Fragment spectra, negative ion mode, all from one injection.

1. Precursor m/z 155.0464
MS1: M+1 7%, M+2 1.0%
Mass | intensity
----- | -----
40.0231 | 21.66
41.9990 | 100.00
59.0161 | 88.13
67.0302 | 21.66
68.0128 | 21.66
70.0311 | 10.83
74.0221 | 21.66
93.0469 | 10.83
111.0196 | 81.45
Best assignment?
Tentative composition C6H7N2O3-. Retention 3.9 min.
Fragment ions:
- m/z 111.0196 C4H3N2O2-
- m/z 93.0469 C5H5N2-
- m/z 70.0311 C3H4NO-
- m/z 68.0128 C3H2NO-
- m/z 67.0302 C3H3N2-
- m/z 41.9990 CNO-

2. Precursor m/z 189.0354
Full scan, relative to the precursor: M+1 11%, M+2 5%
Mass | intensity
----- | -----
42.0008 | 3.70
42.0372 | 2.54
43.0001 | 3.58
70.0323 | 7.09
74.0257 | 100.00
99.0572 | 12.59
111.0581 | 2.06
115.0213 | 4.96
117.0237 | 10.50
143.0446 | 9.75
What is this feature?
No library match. Tentative formulas, best first: C6H9N2O3S- (score 0.27, explains 52%). Low-mass fragments fit 99.0572 C4H7N2O-, 74.0257 C2H4NO2-. Often a marker: 74.0257 (glycinate); isomers are possible. Retention 3.9 min.

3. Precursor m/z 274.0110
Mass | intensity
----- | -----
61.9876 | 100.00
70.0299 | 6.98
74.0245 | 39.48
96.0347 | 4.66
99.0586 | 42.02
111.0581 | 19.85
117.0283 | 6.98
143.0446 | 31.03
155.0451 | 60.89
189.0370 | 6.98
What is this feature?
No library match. No confident formula. Low-mass fragments fit 74.0245 C2H4NO2-, 70.0299 C3H4NO-. Often a marker: 74.0245 (glycinate); isomers are possible. Retention 3.9 min.

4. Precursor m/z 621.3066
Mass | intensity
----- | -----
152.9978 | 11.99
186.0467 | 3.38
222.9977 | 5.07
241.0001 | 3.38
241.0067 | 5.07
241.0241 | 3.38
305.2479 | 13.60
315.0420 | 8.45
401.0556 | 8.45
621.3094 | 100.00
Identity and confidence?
Probably LPI 20:3, C29H51O12P, as [M-H]-. Retention 3.9 min.

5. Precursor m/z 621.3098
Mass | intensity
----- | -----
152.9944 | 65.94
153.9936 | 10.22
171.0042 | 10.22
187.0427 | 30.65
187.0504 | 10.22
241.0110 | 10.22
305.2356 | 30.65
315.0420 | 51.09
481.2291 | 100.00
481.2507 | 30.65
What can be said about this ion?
Composition C29H50O12P-; not identified further. A better scan would help confirm this. Retention 3.9 min.

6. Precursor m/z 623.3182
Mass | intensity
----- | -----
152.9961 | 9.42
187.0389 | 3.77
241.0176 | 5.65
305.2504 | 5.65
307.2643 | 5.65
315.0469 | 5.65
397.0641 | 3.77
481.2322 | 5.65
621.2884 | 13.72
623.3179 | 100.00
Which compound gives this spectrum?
Tentative composition C29H52O12P-. Retention 3.9 min.

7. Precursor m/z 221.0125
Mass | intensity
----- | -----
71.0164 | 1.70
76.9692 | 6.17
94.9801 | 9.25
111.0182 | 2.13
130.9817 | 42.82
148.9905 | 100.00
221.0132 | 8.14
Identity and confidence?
Reads as metal adduct ion. Retention 3.9 min.

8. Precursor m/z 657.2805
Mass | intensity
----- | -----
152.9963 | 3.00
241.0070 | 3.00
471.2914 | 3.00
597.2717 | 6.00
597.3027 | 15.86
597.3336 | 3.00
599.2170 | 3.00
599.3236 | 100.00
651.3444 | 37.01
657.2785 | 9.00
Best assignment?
Tentative composition C29H51ClO12P-. Another ion of the same compound would help confirm this. Much of the strong signal is not assigned to this ion. Retention 3.9 min.

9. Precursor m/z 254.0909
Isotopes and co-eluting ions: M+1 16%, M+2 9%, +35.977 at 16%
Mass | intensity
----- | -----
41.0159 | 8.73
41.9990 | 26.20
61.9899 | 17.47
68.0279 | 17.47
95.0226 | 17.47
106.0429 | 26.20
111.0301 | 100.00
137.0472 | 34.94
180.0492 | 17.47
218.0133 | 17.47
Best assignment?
Tentative composition C9H12N5O4-. A better scan would help confirm this. Retention 3.9 min.
Fragment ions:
- m/z 137.0472 C5H5N4O-
- m/z 41.9990 CNO-

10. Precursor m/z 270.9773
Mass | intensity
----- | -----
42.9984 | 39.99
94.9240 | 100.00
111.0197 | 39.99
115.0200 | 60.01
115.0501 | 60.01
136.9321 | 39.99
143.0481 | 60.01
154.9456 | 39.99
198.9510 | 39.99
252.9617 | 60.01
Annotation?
Reads as inorganic or metal-containing ion. Retention 3.9 min.

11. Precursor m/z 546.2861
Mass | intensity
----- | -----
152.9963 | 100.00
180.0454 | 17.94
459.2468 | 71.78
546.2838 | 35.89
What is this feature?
Tentatively the lipid LPS 18:0 (C24H48NO9P, [M+Na-2H]-). Another ion of the same compound would help confirm this. Retention 3.9 min.
Fragment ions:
- m/z 546.2838 precursor
- m/z 459.2468 C21H41NaO7P-

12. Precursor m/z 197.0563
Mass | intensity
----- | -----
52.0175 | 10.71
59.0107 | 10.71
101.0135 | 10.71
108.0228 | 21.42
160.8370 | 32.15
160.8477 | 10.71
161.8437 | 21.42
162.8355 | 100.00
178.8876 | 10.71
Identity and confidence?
Tentative composition C8H9N2O4-. A better scan would help confirm this. Much of the strong signal is not assigned to this ion. Retention 4.0 min.

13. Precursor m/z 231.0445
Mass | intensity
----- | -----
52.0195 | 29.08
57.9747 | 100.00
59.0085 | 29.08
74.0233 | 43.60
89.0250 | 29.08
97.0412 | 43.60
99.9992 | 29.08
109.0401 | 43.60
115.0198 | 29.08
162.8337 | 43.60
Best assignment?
Composition C8H11N2O4S-; not identified further. A better scan would help confirm this. Retention 4.0 min.
Fragment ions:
- m/z 109.0401 C5H5N2O-
- m/z 97.0412 C4H5N2O-
- m/z 89.0250 C3H5O3-
- m/z 74.0233 C2H4NO2-
- m/z 57.9747 CNS-
- m/z 52.0195 C3H2N-

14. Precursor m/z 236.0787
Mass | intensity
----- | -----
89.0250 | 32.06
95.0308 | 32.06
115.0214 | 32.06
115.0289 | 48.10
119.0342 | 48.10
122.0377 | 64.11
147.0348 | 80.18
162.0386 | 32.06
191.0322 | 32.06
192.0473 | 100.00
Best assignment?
Composition C9H10N5O3-; not identified further. Much of the strong signal is not assigned to this ion. Retention 4.0 min.

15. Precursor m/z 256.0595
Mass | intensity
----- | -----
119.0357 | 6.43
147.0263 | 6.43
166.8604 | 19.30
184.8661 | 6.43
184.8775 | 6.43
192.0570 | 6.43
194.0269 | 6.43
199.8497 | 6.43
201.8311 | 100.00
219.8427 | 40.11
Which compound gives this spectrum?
Tentative composition C8H15ClNO6-. A better scan would help confirm this. Much of the strong signal is not assigned to this ion. The spectrum may be mixed. Retention 4.0 min.

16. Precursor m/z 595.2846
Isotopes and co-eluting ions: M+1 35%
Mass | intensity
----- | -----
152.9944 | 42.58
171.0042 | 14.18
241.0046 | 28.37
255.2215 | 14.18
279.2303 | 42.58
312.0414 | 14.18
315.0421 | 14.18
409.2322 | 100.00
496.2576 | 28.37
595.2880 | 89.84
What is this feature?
Probably LPI 18:2, C27H49O12P, as [M-H]-. A better scan would help confirm this. Retention 4.0 min.
Fragment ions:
- m/z 595.2880 precursor
- m/z 409.2322 C19H38O7P-
- m/z 279.2303 C18H31O2-
- m/z 152.9944 C3H6O5P-

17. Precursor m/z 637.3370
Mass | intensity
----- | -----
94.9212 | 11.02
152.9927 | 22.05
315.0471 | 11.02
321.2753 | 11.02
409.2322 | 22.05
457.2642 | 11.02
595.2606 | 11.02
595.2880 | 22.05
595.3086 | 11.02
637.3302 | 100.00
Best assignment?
Composition C30H54O12P-; not identified further. A better scan would help confirm this. Retention 4.0 min.

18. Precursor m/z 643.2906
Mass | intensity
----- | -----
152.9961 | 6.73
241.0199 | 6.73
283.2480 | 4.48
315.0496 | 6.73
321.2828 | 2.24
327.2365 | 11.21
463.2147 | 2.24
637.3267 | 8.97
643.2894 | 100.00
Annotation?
Tentative composition C31H48O12P-. A better scan would help confirm this. Retention 4.0 min.

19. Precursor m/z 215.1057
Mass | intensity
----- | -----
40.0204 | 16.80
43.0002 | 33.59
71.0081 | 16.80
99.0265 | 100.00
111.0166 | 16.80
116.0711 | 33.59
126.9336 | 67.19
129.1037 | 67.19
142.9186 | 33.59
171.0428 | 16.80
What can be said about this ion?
Composition C9H15N2O4-; not identified further. A better scan would help confirm this. Much of the strong signal is not assigned to this ion. The spectrum may be mixed. Retention 4.0 min.

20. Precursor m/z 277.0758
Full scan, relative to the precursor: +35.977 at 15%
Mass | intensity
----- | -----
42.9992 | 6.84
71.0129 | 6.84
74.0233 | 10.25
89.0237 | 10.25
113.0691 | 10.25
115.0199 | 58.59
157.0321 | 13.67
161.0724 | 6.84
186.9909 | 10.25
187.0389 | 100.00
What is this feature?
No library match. No confident formula. Low-mass fragments fit 89.0237 C3H5O3-, 74.0233 C2H4NO2-, 71.0129 C3H3O2-. Retention 4.0 min.

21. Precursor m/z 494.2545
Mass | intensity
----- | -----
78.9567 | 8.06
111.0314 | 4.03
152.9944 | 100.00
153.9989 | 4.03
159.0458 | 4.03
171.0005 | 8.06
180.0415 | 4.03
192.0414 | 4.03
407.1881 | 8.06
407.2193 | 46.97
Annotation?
Probably LPS 16:1, C22H42NO9P, as [M-H]-. Retention 4.0 min.
Fragment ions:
- m/z 407.2193 C19H36O7P-
- m/z 192.0414 C6H11NO4P-
- m/z 180.0415 C5H11NO4P-
- m/z 159.0458 C10H7O2-
- m/z 152.9944 C3H6O5P-

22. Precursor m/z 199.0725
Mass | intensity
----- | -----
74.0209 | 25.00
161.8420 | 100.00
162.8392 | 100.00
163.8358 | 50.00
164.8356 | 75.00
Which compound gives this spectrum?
Tentative composition C8H11N2O4-. The call may need more than this one scan. Much of the strong signal is not assigned to this ion. Retention 4.0 min.

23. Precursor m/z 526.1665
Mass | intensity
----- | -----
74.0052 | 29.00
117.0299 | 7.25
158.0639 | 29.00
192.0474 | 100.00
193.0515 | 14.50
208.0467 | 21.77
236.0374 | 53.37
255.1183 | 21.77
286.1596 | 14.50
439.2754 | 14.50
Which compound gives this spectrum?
[M-H]- of C26H29N3O7S; a weak lead is CC1(C)SC(C(NC(=O)Cc2ccccc2)C(=O)O)N(C(=O)CNC(=O)Cc2ccccc2)C1C(=O)O or something close to it. Retention 4.0 min.
Chance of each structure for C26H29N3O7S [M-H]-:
- 26% CC1(C)SC(C(NC(=O)Cc2ccccc2)C(=O)O)N(C(=O)CNC(=O)Cc2ccccc2)C1C(=O)O
- 74% none of these
Fragment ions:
- m/z 236.0374 C11H10NO3S-
- m/z 208.0467 C6H10NO7-
- m/z 192.0474 C10H10NOS-
- m/z 158.0639 C7H12NOS-
- m/z 117.0299 C3H5N2O3-

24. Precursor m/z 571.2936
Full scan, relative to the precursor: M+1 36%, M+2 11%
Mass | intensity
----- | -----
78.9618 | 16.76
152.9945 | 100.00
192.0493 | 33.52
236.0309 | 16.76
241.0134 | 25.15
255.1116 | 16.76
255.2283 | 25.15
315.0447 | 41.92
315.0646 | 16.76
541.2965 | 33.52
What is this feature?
Tentatively the lipid LPI 16:0 (C25H49O12P, [M-H]-). Retention 4.0 min.

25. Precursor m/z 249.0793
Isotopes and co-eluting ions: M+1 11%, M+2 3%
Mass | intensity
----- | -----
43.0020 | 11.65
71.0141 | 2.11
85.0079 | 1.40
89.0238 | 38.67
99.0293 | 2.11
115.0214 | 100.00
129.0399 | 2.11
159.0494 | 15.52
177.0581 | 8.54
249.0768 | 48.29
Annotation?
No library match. Tentative formulas, best first: C10H17O5S- (score 0.47, explains 69%). Low-mass fragments fit 89.0238 C3H5O3-. Often a marker: 89.0238 (lactate); isomers are possible. Retention 4.0 min.

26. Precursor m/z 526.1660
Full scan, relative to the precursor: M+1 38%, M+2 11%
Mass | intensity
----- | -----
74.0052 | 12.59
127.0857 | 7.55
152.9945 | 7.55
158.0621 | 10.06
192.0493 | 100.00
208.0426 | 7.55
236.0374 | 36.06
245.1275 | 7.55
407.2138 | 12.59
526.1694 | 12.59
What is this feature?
Ion C26H28N3O7S-, likely [M-H]- of C26H29N3O7S; structure open. Likely class: Peptidomimetics. Retention 4.0 min.
Chance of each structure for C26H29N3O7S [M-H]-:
- 26% CC1(C)SC(C(NC(=O)Cc2ccccc2)C(=O)O)N(C(=O)CNC(=O)Cc2ccccc2)C1C(=O)O
- 74% none of these
Fragment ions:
- m/z 526.1694 precursor
- m/z 245.1275 C14H17N2O2-
- m/z 236.0374 C11H10NO3S-
- m/z 208.0426 C10H10NO2S-
- m/z 192.0493 C10H10NOS-
- m/z 158.0621 C10H8NO-

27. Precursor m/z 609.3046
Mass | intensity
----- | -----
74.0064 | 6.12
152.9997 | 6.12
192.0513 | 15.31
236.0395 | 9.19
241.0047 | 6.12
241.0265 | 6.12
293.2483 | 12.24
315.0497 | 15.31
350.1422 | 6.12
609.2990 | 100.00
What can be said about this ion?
Tentative composition C28H50O12P-. A better scan would help confirm this. Retention 4.0 min.
Fragment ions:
- m/z 609.2990 precursor
- m/z 293.2483 C19H33O2-
- m/z 241.0265 C10H10O5P-

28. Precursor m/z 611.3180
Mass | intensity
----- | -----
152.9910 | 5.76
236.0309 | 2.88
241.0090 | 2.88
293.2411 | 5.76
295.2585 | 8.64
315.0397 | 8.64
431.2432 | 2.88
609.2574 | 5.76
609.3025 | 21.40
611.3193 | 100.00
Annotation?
Tentative composition C28H52O12P-. A better scan would help confirm this. Retention 4.0 min.

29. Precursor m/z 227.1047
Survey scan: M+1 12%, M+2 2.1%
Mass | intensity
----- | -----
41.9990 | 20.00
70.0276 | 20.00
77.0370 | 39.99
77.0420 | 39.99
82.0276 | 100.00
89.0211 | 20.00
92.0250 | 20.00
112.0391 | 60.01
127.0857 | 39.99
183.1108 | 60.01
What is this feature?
Tentative composition C10H15N2O4-. Retention 4.0 min.

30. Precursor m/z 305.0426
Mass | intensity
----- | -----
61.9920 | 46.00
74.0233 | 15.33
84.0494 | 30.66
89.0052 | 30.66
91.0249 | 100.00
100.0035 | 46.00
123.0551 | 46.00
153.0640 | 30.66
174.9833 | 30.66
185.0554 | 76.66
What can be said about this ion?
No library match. No confident formula. Low-mass fragments fit 100.0035 C3H2NO3-, 74.0233 C2H4NO2-. Often a marker: 74.0233 (glycinate); isomers are possible. Retention 4.0 min.

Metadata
Organism: Homo sapiens
Acquired on: ABI Sciex 6600 TripleTOF
Run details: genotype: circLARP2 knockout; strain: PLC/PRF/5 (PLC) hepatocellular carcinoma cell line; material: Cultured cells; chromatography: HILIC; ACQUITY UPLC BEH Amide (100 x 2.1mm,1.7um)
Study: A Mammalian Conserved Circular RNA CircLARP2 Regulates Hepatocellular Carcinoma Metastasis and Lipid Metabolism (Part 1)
